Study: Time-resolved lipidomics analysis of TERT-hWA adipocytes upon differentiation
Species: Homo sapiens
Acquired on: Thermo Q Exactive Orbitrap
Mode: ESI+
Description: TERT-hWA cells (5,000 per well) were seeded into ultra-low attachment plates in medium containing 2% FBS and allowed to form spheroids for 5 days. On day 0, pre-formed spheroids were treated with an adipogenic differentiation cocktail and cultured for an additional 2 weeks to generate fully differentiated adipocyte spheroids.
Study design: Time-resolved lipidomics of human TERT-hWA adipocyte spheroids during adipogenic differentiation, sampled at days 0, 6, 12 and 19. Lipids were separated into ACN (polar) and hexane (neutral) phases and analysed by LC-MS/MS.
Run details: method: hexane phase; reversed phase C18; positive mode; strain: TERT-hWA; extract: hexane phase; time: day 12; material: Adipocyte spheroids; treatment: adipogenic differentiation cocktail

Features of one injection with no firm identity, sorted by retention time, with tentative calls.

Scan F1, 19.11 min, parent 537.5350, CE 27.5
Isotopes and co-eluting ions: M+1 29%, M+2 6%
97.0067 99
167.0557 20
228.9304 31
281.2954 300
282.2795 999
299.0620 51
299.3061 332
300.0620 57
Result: [M+H]+ of C34H68N2O2; probably N-[2-(hexadecanoylamino)ethyl]hexadecanamide, CCCCCCCCCCCCCCCC(=O)NCCNC(=O)CCCCCCCCCCCCCCC or a near isomer. Class: Fatty Acyls. Confidence 0.72.
Ranked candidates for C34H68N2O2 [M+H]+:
N-[2-(hexadecanoylamino)ethyl]hexadecanamide, CCCCCCCCCCCCCCCC(=O)NCCNC(=O)CCCCCCCCCCCCCCC (0.72)
2-hexyl-N-[2-(2-hexyldecanoylamino)ethyl]decanamide, CCCCCCCCC(CCCCCC)C(=O)NCCNC(=O)C(CCCCCC)CCCCCCCC (0.04)
other (0.24)

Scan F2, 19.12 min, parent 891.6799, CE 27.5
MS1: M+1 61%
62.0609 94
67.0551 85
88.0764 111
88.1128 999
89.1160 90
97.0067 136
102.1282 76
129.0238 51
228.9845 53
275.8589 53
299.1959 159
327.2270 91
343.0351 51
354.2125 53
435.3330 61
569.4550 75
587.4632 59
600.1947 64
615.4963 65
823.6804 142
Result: Small ions: 102.1282 C6H16N+, 88.1128 C5H14N+, 88.0764 C4H10NO+, 67.0551 C5H7+, 62.0609 C2H8NO+.

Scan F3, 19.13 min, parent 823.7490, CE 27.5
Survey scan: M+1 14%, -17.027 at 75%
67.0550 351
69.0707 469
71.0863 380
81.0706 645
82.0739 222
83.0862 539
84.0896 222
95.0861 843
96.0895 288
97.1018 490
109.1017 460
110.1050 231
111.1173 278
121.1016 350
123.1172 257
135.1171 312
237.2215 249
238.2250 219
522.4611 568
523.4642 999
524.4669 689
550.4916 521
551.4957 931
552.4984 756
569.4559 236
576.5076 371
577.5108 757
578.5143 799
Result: Ion formula C50H99N2O6+; adduct and structure open. This ion alone may not settle the call. Confidence 0.98.

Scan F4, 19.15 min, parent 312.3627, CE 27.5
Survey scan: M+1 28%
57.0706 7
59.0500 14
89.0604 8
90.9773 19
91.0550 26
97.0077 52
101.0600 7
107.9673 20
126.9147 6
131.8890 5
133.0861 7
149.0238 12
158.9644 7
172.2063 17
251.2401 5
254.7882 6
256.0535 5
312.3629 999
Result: Best ion formula, uncertain: C21H46N+. This scan alone may not settle the call.

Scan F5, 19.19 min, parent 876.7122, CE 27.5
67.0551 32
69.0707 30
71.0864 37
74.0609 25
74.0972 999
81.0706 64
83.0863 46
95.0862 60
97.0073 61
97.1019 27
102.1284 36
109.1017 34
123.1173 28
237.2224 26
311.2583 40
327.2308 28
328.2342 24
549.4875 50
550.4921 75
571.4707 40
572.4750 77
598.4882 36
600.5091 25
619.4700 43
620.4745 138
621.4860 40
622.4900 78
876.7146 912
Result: Best ion formula, uncertain: C55H96NaO6+. The selected precursor is its M+1 isotope peak. The spectrum may be mixed.

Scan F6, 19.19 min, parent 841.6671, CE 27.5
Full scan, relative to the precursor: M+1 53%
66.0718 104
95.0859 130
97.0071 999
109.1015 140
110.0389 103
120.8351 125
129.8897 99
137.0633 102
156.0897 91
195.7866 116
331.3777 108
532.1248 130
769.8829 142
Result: Best ion formula, uncertain: C51H94KO6+. This ion alone may not settle the call. Much of the strong signal is not assigned to this ion.

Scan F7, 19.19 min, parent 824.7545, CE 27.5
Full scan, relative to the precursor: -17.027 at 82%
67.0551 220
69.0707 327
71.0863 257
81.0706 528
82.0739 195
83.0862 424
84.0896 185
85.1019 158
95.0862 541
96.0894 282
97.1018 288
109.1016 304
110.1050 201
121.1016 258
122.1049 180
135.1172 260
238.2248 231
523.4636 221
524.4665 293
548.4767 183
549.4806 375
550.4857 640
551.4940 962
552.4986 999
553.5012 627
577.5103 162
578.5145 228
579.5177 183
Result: Small ions: 135.1172 C10H15+, 121.1016 C9H13+, 109.1016 C8H13+, 97.1018 C7H13+, 95.0862 C7H11+, 83.0862 C6H11+, 81.0706 C6H9+, 69.0707 C5H9+.

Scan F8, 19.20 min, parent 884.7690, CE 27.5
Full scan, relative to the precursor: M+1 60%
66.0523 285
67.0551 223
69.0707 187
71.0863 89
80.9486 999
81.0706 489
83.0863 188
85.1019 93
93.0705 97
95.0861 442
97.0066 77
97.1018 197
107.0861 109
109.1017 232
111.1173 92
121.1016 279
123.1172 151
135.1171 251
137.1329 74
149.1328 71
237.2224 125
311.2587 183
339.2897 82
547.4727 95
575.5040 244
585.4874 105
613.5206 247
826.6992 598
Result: Best ion formula, uncertain: C56H102NO6+. Confidence 0.86.

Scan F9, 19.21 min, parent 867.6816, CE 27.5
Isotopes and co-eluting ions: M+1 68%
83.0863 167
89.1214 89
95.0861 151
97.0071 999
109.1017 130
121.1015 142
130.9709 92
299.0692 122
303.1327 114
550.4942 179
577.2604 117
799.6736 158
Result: Best ion formula, uncertain: C53H96KO6+. This ion alone may not settle the call.

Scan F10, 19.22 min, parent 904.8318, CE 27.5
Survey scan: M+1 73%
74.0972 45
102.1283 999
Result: Best ion formula, uncertain: C57H110NO6+. Confidence 0.86.

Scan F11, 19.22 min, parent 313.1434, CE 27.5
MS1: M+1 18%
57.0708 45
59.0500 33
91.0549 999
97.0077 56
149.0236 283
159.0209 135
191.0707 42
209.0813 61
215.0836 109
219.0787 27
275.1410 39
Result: [M+H]+ of C19H20O4; probably Benzyl butyl phthalate, CCCCOC(=O)c1ccccc1C(=O)OCc1ccccc1 or a near isomer. Class: Benzene and substituted derivatives. Confidence 0.83.
Ranked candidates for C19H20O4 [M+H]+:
Benzyl butyl phthalate, CCCCOC(=O)c1ccccc1C(=O)OCc1ccccc1 (0.83)
other (0.17)

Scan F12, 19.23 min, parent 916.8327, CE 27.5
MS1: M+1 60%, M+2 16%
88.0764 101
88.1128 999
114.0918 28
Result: Best ion formula, uncertain: C58H110NO6+. Confidence 0.64.

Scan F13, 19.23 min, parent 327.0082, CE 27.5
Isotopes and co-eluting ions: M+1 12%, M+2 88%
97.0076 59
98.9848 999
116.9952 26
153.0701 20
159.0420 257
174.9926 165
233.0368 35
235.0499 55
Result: Best ion formula, uncertain: C9H19Cl3O4P+.

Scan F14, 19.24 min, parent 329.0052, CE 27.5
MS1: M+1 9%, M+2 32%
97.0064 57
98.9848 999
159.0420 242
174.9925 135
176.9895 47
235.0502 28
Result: Best ion formula, uncertain: C9H19Cl3O4P+. The selected precursor is its M+2 isotope peak.

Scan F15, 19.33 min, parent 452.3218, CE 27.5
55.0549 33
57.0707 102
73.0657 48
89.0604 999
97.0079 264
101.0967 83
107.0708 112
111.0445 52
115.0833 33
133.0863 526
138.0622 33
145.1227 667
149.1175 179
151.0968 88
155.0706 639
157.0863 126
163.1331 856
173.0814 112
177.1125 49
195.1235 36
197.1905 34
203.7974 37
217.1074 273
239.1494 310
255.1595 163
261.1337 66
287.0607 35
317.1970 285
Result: Likely Bis[2-(2-butoxyethoxy)ethyl] hexandioate, CCCCOCCOCCOC(=O)CCCCC(=O)OCCOCCOCCCC (C22H42O8, [M+NH4]+). Confidence 0.72.
Ranked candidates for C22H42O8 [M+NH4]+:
Bis[2-(2-butoxyethoxy)ethyl] hexandioate, CCCCOCCOCCOC(=O)CCCCC(=O)OCCOCCOCCCC (0.72)
other (0.28)
